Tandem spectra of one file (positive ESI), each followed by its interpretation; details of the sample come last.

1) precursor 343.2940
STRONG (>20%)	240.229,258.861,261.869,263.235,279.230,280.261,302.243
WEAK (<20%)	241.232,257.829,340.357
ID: Best ion formula, uncertain: C19H39N2O3+. Some main peaks are unassigned, so the spectrum may be mixed. RT = 14.3 min

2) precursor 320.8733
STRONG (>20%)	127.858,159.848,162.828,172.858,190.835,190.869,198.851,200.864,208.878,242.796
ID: Reads as inorganic or metal-containing ion. This scan alone may not settle the call. Confidence 0.75. RT = 14.6 min

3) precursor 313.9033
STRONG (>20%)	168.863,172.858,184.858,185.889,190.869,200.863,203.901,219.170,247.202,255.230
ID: Reads as inorganic or metal-containing ion. This scan alone may not settle the call. Confidence 0.78. RT = 14.3 min

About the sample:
Species: Aspergillus niger
Acquired on: impact II
Study design: Aspergillus niger ATCC 1015 was grown in three different media (YPD, AF6 and EG:JM) to compare its metabolite profiles.
Medium: YPD
Strain: ATCC 1015
Dataset: Aspergillus niger ATCC 1015 in different media
Tags: Aspergillus niger ATCC 1015, Aspergillus
